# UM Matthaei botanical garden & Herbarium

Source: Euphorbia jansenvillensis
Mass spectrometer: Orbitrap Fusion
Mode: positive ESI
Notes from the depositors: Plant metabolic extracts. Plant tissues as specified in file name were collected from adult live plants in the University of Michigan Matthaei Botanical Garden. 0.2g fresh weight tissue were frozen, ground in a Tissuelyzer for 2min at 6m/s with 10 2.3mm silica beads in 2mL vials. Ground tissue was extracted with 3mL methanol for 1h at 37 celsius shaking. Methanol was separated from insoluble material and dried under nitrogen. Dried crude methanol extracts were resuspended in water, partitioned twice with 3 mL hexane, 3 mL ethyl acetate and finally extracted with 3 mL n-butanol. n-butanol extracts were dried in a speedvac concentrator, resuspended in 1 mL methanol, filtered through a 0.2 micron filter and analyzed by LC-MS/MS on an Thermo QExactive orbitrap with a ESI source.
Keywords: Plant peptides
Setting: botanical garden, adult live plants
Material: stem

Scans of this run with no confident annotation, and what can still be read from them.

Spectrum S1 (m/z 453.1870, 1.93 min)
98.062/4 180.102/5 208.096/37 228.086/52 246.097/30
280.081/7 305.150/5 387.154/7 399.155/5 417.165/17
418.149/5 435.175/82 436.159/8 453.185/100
Ion formula probably C21H29N2O9+.
Peaks:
  m/z 453.185 C21H29N2O9+ precursor
  m/z 436.159 C21H26NO9+ loss of NH3
  m/z 435.175 C21H27N2O8+ loss of H2O
  m/z 418.149 C21H24NO8+ loss of H2O + NH3
  m/z 417.165 C21H25N2O7+ loss of 2 H2O
  m/z 399.155 C21H23N2O6+ loss of 3 H2O
  m/z 387.154 C20H23N2O6+ loss of CH6O3
  m/z 305.150 C16H21N2O4+
  m/z 280.081 C13H14NO6+
  m/z 246.097 C10H16NO6+
  m/z 228.086 C10H14NO5+
  m/z 208.096 C11H14NO3+
  m/z 180.102 C10H14NO2+

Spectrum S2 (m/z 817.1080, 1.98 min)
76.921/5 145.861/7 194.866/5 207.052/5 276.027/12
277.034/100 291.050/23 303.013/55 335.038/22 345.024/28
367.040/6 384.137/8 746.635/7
Likely formula C35H28O23 ([M+H]+, ion C35H29O23+).
Peaks:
  m/z 345.024 C16H9O9+
  m/z 291.050 C14H11O7+
  m/z 277.034 C13H9O7+
  m/z 276.027 C13H8O7+•

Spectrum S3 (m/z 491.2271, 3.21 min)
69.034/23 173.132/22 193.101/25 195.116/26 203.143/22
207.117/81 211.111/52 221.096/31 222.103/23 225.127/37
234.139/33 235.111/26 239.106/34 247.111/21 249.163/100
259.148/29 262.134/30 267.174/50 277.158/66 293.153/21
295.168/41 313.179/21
Likely formula C26H34O9 ([M+H]+, ion C26H35O9+).
Peaks:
  m/z 313.179 C20H25O3+
  m/z 295.168 C20H23O2+
  m/z 293.153 C20H21O2+
  m/z 277.158 C20H21O+
  m/z 267.174 C19H23O+
  m/z 262.134 C19H18O+•
  m/z 259.148 C20H19+
  m/z 249.163 C19H21+
  m/z 239.106 C16H15O2+
  m/z 235.111 C17H15O+
  m/z 234.139 C18H18+•
  m/z 225.127 C16H17O+
  m/z 221.096 C16H13O+
  m/z 211.111 C15H15O+
  m/z 207.117 C16H15+
  m/z 203.143 C14H19O+
  m/z 195.116 C15H15+
  m/z 193.101 C15H13+
  m/z 173.132 C13H17+
  m/z 69.034 C4H5O+

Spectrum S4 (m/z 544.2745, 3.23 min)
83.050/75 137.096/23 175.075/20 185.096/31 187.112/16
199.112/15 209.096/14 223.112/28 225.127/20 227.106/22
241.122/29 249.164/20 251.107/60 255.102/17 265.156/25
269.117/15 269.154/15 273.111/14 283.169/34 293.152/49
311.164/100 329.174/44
Likely formula C26H38O11 ([M+NH4]+, ion C26H42NO11+).
Peaks:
  m/z 283.169 C19H23O2+
  m/z 273.111 C16H17O4+
  m/z 269.154 C18H21O2+
  m/z 269.117 C17H17O3+
  m/z 255.102 C16H15O3+
  m/z 251.107 C17H15O2+
  m/z 249.164 C19H21+
  m/z 241.122 C16H17O2+
  m/z 227.106 C15H15O2+
  m/z 225.127 C16H17O+
  m/z 223.112 C16H15O+
  m/z 209.096 C15H13O+
  m/z 199.112 C14H15O+
  m/z 187.112 C13H15O+
  m/z 185.096 C13H13O+
  m/z 175.075 C11H11O2+
  m/z 137.096 C9H13O+
  m/z 83.050 C5H7O+

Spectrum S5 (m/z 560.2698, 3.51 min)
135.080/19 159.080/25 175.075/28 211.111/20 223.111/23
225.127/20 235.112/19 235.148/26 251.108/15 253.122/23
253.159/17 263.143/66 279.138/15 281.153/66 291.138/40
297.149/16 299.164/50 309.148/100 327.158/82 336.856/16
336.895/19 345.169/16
Likely formula C26H38O12 ([M+NH4]+, ion C26H42NO12+).
Peaks:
  m/z 299.164 C19H23O3+
  m/z 297.149 C19H21O3+
  m/z 291.138 C20H19O2+
  m/z 281.153 C19H21O2+
  m/z 279.138 C19H19O2+
  m/z 263.143 C19H19O+
  m/z 253.159 C18H21O+
  m/z 253.122 C17H17O2+
  m/z 235.148 C18H19+
  m/z 235.112 C17H15O+
  m/z 225.127 C16H17O+
  m/z 223.111 C16H15O+
  m/z 211.111 C15H15O+
  m/z 175.075 C11H11O2+
  m/z 159.080 C11H11O+
  m/z 135.080 C9H11O+

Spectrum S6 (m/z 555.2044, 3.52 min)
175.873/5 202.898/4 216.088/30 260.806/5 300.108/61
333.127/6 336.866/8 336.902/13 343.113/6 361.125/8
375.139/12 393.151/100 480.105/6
Precursor loses C6H10O5 to 393.151. No confident formula. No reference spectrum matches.

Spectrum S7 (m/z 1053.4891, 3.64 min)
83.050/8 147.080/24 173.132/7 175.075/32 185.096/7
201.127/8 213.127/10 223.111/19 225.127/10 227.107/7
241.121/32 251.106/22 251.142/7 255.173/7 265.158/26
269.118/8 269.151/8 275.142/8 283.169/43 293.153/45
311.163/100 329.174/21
By mass alone: 173.132 C13H17+, 83.050 C5H7O+. No confident formula. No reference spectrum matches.

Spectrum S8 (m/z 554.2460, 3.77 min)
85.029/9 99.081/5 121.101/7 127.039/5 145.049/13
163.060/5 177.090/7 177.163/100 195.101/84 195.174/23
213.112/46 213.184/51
By mass alone: 127.039 C6H7O3+, 121.101 C9H13+, 99.081 C6H11O+, 85.029 C4H5O2+. Candidate ion formulas, none certain: C23H40NO14+, score 0.37. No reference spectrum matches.
